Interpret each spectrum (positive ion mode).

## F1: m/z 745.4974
STRONG, over 10%: 195.0032, 745.5049 [C38H75NaO10P+ precursor], 552.5045, 638.9409, 176.9896, 553.1089, 375.2179. WEAK, up to 10%: 387.0896, 529.2822 [C25H47NaO8P+], 130.0652.
What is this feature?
C38H75NaO10P+; most likely C38H75O10P as [M+Na]+. No structure assigned. Likely class: Glycerophospholipids. (p = 0.74). Observed at 6.4 min.

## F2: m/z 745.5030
STRONG, over 10%: 195.0004, 745.4980 [C38H75NaO10P+ precursor], 176.9895, 551.5070 [C35H67O4+], 395.2640, 227.1585 [C11H24NaO3+], 401.1967, 364.8852, 405.2036. WEAK, up to 10%: 741.4604.
Identity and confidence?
Tentative composition C38H75NaO10P+. Observed at 6.4 min.

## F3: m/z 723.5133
STRONG, over 10%: 551.5032 [C35H67O4+], 552.5031. WEAK, up to 10%: 207.2067, 97.0991 [C7H13+], 299.2563 [C18H35O3+], 553.5338, 607.2657, 131.0719, 415.1609, 253.2484.
What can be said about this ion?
C38H76O10P+; most likely C38H75O10P as [M+H]+. No structure assigned. Likely class: Glycerophospholipids. (p = 0.90). Observed at 6.4 min.

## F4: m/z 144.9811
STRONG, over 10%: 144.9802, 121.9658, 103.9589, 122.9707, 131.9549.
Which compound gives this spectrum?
Reads as inorganic or metal-containing ion. (p = 0.80). Observed at 6.4 min.

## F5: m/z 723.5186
STRONG, over 10%: 551.4998 [C35H67O4+], 552.4946, 299.2506, 97.0990 [C7H13+], 553.5040. WEAK, up to 10%: 243.2277, 299.1046, 479.2477, 248.2199, 209.1154 [C12H17O3+].
What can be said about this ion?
C38H76O10P+; most likely C38H75O10P as [M+H]+. No structure assigned. Likely class: Glycerophospholipids. A better scan would help confirm this. (p = 0.83). Observed at 6.4 min.

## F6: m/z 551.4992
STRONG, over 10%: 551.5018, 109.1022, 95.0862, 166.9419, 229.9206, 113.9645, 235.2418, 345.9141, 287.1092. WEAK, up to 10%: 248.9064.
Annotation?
By mass alone: 109.1022 C8H13+, 95.0862 C7H11+. No formula scored well. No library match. Observed at 6.5 min.

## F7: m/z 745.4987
STRONG, over 10%: 195.0019 [C3H9NaO6P+], 573.4891, 97.0634, 297.2033, 278.8865. WEAK, up to 10%: 552.4761, 176.9856, 553.4738, 490.7610, 439.1591.
What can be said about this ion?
C38H75NaO10P+; most likely C38H75O10P as [M+Na]+. No structure assigned. A better scan would help confirm this. (p = 0.75). Observed at 6.5 min.

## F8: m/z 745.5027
STRONG, over 10%: 195.0021 [C3H9NaO6P+], 745.5002 [C38H75NaO10P+ precursor]. WEAK, up to 10%: 551.5045, 253.2233, 471.1854, 542.9940, 502.9813, 196.0082, 326.8805, 454.9963.
Annotation?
Tentative composition C38H75NaO10P+. Likely class: Glycerophospholipids. (p = 0.82). Observed at 6.5 min.

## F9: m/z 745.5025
STRONG, over 10%: 195.0020 [C3H9NaO6P+], 745.4973 [C38H75NaO10P+ precursor], 475.2586, 196.0085, 493.2076. WEAK, up to 10%: 176.9936, 315.1278, 123.1190, 451.3023 [C24H44NaO6+], 573.4559.
Best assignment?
Tentative composition C38H75NaO10P+. Observed at 6.6 min.

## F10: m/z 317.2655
STRONG, over 10%: 299.2571 [C18H35O3+], 207.2098 [C15H27+], 97.1029, 225.2195 [C15H29O+], 244.2331. WEAK, up to 10%: 109.0918, 95.0869 [C7H11+], 123.1120, 126.1339, 301.2478.
What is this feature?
Tentatively the lipid MG 15:0 (C18H36O4, [M+H]+). A better scan would help confirm this. (p = 0.69). Observed at 6.7 min.

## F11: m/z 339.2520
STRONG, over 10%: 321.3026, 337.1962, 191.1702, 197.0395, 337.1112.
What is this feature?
Ion formula C18H36NaO4+; adduct and structure open. This ion alone may not settle the call. Observed at 6.7 min.

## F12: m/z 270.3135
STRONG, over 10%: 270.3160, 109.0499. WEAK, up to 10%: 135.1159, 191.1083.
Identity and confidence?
Tentative composition C18H40N+. Observed at 6.7 min.

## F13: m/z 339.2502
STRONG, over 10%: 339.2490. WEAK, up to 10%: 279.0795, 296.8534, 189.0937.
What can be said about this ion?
Tentative composition C18H36NaO4+. Observed at 6.8 min.

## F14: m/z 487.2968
STRONG, over 10%: 487.2974 [C29H44O4P+ precursor], 431.2352 [C25H36O4P+], 375.1703 [C21H28O4P+], 376.1754, 319.1059 [C17H20O4P+], 432.2368, 263.0486, 433.2368, 319.0394, 377.1729.
What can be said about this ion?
Tentatively CC(C)(C)c1cc2c(c(C(C)(C)C)c1)OP(=O)(O)Oc1c(cc(C(C)(C)C)cc1C(C)(C)C)C2 (C29H43O4P, [M+H]+). Likely class: Organic phosphoric acids and derivatives. (p = 0.55). Observed at 6.9 min.
Ranked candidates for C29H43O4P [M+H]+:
CC(C)(C)c1cc2c(c(C(C)(C)C)c1)OP(=O)(O)Oc1c(cc(C(C)(C)C)cc1C(C)(C)C)C2 (0.55)
COP1(=O)Oc2c(cc(C(C)(C)C)cc2C(C)(C)C)-c2cc(C(C)(C)C)cc(C(C)(C)C)c2O1 (0.03)
CC(C)(C)c1cc(C(C)(C)C)c2cc1Cc1cc(c(C(C)(C)C)cc1C(C)(C)C)OP(=O)(O)O2 (0.03)
not listed (0.39)

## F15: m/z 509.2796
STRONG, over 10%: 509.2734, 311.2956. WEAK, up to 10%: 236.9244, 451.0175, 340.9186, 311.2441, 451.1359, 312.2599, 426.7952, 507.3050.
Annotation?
Tentative composition C29H43NaO4P+. This ion alone may not settle the call. Observed at 6.9 min.

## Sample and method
Organism or sample type: Staphylococcus aureus
Mass spectrometer: maXis
Clinical group: atopic dermatitis
Material: bacterial isolate extract
Extract: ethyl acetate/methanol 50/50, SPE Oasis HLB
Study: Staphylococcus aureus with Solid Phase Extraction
